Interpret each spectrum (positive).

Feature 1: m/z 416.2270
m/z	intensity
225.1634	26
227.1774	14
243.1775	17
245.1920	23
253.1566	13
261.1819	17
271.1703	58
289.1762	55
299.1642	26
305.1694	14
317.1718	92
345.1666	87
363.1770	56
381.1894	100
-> Best ion formula, uncertain: C20H34NO8+. This scan alone may not settle the call. Retention 9.1 min.

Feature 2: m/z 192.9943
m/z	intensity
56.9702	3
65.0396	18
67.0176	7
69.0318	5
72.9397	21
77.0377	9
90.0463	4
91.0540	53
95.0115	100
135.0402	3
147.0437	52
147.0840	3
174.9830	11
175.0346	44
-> No annotation. Retention 9.1 min.

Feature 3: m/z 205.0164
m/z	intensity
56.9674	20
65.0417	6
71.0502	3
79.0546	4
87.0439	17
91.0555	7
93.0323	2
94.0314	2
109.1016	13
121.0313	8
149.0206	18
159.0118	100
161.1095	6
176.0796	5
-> Formula candidates: C7H9O5S+, score 0.62. The first would be C7H8O5S as [M+H]+. If C7H9O5S+: fragments: 159.0118 C6H7O3S+, 121.0313 C4H9O2S+, 91.0555 C7H7+, 87.0439 C4H7O2+, 79.0546 C6H7+. Neutral losses: CH2O2 to 159.0118. Retention 9.1 min.

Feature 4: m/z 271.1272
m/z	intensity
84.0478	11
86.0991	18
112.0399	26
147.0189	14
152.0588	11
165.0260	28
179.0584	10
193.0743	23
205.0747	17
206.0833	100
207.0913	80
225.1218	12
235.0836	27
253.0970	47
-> Neutral losses: CH2O2 to 225.1218. Retention 9.1 min.

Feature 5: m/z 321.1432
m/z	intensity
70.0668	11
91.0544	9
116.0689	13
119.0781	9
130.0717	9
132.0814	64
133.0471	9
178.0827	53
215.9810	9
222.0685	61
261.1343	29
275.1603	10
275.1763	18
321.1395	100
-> Fragments with one fitting formula: 132.0814 C9H10N+, 91.0544 C7H7+. Retention 9.1 min.

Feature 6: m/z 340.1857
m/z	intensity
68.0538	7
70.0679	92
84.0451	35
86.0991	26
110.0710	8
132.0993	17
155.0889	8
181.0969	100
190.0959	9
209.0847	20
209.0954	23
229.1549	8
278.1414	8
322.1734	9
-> Likely formula C16H25N3O5 ([M+H]+, ion C16H26N3O5+). Estimated probability 0.75. Retention 9.1 min.
Ranked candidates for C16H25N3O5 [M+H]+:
  0.06 CCC(C)C(NC(=O)C1CCC(=O)N1)C(=O)N1CCCC1C(=O)O
  0.03 CC(C)CC(NC(=O)C1CCCN1C(=O)C1CCC(=O)N1)C(=O)O (in silico)
  0.03 CCC(C)C(NC(=O)C1CCCN1C(=O)C1CCC(=O)N1)C(=O)O (in silico)
  0.88 not listed
Annotated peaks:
  84.0451 = C4H6NO+
  110.0710 = C5H8N3+
  181.0969 = C9H13N2O2+
  209.0847 = C14H11NO+•
  229.1549 = C11H21N2O3+

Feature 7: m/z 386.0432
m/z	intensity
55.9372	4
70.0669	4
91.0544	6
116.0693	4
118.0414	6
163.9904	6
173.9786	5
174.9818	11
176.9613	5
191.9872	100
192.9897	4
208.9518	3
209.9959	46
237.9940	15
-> Formula candidates: C15H11F3N3O4S+, score 0.20. Fragments with one fitting formula: 91.0544 C7H7+. Retention 9.1 min.

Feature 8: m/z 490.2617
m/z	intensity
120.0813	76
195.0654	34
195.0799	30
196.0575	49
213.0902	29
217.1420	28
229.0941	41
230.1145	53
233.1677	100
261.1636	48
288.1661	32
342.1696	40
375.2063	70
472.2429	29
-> Fragments with one fitting formula: 120.0813 C8H10N+. Often a marker: 120.0813 (phenylalanine immonium); isomers are possible. Retention 9.1 min.

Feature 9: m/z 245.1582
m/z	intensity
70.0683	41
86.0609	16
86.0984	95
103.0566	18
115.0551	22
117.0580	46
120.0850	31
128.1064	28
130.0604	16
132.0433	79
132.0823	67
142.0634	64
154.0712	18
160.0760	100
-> No confident match or formula. Retention 9.1 min.

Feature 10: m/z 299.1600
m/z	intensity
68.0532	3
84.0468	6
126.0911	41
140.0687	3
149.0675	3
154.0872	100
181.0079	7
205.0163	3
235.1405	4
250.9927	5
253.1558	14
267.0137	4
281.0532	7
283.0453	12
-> Likely formula C14H22N2O5 ([M+H]+, ion C14H23N2O5+). Class: Carboxylic acids and derivatives. Estimated probability 0.73. Retention 9.1 min.
Annotated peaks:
  126.0911 = C7H12NO+
  154.0872 = C8H12NO2+
  253.1558 = C13H21N2O3+

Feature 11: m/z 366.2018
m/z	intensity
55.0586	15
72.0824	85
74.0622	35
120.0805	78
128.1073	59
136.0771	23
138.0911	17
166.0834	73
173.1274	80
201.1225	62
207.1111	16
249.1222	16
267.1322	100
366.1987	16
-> Likely formula C18H27N3O5 ([M+H]+, ion C18H28N3O5+). Class: Polypeptides. Estimated probability 0.95. Retention 9.1 min.
Ranked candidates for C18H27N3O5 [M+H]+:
  0.44 Val-Thr-Phe, CC(C)C(N)C(=O)NC(C(=O)NC(Cc1ccccc1)C(=O)O)C(C)O
  0.56 not listed
Annotated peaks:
  120.0805 = C8H10N+
  128.1073 = C7H14NO+
  136.0771 = C8H10NO+
  138.0911 = C8H12NO+
  166.0834 = C4H12N3O4+
  201.1225 = C9H17N2O3+
  249.1222 = C13H17N2O3+

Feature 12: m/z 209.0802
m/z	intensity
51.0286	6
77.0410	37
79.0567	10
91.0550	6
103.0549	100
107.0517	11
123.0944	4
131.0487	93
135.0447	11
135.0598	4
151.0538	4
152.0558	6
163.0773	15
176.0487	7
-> Likely formula C11H12O4 ([M+H]+, ion C11H13O4+). This scan alone may not settle the call. Estimated probability 0.83. Retention 9.1 min.
Annotated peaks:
  91.0550 = C7H7+
  103.0549 = C8H7+
  131.0487 = C9H7O+
  135.0447 = C8H7O2+

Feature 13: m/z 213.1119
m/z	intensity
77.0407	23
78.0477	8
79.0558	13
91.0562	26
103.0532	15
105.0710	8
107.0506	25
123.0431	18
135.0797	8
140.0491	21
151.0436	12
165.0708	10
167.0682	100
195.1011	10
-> Best ion formula, uncertain: C11H17O4+. This scan alone may not settle the call. Some main peaks are unassigned, so the spectrum may be mixed. Retention 9.1 min.

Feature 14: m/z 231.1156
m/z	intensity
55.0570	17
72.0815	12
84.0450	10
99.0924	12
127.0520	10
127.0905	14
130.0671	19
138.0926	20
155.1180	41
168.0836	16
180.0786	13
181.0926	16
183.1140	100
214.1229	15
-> Likely formula C10H18N2O2S ([M+H]+, ion C10H19N2O2S+). This scan alone may not settle the call. Estimated probability 0.93. Retention 9.1 min.
Annotated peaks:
  72.0815 = C4H10N+
  84.0450 = C4H6NO+
  99.0924 = C5H11N2+
  138.0926 = C8H12NO+
  155.1180 = C8H15N2O+
  168.0836 = C9H14NS+
  183.1140 = C9H15N2O2+

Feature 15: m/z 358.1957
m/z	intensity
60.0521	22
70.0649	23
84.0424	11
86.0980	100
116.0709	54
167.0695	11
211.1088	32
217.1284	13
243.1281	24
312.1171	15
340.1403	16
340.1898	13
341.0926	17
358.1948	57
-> Fragments with one fitting formula: 116.0709 C5H10NO2+, 70.0649 C4H8N+. Often a marker: 70.0649 (proline immonium); isomers are possible. Retention 9.1 min.

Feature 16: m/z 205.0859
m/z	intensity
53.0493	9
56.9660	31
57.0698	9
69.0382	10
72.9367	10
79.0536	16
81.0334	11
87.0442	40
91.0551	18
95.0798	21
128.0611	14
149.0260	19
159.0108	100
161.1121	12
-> Likely formula C12H12O3 ([M+H]+, ion C12H13O3+). Some main peaks are unassigned, so the spectrum may be mixed. Retention 9.2 min.

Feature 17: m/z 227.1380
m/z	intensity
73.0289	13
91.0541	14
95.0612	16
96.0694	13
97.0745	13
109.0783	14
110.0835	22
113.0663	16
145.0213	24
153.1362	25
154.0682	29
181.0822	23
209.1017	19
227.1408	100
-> Fragments with one fitting formula: 95.0612 C5H7N2+, 91.0541 C7H7+, 73.0289 C3H5O2+. Often a marker: 91.0541 (benzyl or tropylium); isomers are possible. Retention 9.2 min.

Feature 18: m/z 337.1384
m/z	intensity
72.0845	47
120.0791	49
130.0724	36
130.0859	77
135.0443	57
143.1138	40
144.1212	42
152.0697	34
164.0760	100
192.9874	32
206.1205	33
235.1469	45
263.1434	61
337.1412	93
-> No confident match or formula. Retention 9.2 min.

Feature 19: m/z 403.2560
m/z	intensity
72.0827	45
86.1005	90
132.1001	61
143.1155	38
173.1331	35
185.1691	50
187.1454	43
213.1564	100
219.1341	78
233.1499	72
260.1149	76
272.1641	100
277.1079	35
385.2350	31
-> Fragments with one fitting formula: 173.1331 C13H17+. Retention 9.2 min.

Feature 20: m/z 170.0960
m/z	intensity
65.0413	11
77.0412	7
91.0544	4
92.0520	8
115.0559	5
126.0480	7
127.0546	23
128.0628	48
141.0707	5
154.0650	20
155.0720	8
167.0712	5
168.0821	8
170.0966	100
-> Formula candidates: C12H12N+, score 0.93. If C12H12N+: assigned ions: 154.0650 C11H8N+, 141.0707 C11H9+, 127.0546 C10H7+, 91.0544 C7H7+. Retention 9.2 min.

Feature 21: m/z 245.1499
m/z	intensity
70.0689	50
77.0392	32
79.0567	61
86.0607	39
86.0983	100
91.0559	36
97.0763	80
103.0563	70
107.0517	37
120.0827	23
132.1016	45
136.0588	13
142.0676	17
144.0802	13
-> Fragments with one fitting formula: 97.0763 C5H9N2+, 86.0607 C4H8NO+, 77.0392 C6H5+. Retention 9.2 min.

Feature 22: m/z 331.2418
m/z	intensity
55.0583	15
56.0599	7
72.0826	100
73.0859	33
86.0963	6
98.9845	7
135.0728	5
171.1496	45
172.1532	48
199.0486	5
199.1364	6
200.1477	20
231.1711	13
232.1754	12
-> Best ion formula, uncertain: C16H32N3O4+. The selected precursor is its M+1 isotope peak. Retention 9.2 min.

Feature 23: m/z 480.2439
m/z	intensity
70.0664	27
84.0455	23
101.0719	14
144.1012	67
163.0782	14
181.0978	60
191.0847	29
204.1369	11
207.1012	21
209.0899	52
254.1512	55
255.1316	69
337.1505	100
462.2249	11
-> Fragments with one fitting formula: 101.0719 C4H9N2O+, 84.0455 C4H6NO+, 70.0664 C4H8N+. Often a marker: 84.0455 (glutamate or glutamine fragment), 70.0664 (proline immonium); isomers are possible. Retention 9.2 min.

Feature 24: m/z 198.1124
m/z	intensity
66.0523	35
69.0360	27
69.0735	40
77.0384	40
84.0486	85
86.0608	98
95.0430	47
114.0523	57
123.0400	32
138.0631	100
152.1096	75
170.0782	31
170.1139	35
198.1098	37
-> Composition C10H16NO3+; not identified further. Some main peaks are unassigned, so the spectrum may be mixed. Retention 9.2 min.

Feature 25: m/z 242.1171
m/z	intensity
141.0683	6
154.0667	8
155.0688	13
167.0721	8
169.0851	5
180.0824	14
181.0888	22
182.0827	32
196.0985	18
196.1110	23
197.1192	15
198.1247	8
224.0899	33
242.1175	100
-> Likely formula C15H15NO2 ([M+H]+, ion C15H16NO2+). Retention 9.2 min.

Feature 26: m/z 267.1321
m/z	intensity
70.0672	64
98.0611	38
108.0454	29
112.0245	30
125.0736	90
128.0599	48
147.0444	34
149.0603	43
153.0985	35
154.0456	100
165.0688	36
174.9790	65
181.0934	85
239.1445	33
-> Fragments with one fitting formula: 98.0611 C5H8NO+. Retention 9.2 min.

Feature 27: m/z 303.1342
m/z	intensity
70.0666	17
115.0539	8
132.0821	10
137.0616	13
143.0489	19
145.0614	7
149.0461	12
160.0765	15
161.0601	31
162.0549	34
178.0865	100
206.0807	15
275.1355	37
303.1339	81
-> Fragments with one fitting formula: 132.0821 C9H10N+, 115.0539 C9H7+. Retention 9.2 min.

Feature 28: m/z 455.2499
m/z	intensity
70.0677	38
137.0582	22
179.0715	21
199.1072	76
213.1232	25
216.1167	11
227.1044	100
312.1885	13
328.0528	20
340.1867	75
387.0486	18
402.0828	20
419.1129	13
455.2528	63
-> Best ion formula, uncertain: C21H35N4O7+. Estimated probability 0.57. Retention 9.2 min.
Annotated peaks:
  137.0582 = C6H7N3O+•
  179.0715 = C10H11O3+
  199.1072 = C9H15N2O3+
  213.1232 = C10H17N2O3+
  227.1044 = C10H15N2O4+
  340.1867 = C16H26N3O5+
  455.2528 = C21H35N4O7+ precursor

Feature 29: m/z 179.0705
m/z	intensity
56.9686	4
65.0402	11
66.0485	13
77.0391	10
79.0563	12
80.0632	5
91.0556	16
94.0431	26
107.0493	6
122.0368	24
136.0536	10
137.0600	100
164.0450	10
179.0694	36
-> Best ion formula, uncertain: C10H11O3+. Another ion of the same compound would help confirm this. Estimated probability 0.89. Retention 9.2 min.
Annotated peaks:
  77.0391 = C6H5+
  107.0493 = C7H7O+
  122.0368 = C7H6O2+•
  137.0600 = C8H9O2+
  179.0694 = C10H11O3+ precursor

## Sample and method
Source given for the study: vinegar
Acquired on: Agilent 5977B,  TripleTOF5600
Material: commercial vinegar
Data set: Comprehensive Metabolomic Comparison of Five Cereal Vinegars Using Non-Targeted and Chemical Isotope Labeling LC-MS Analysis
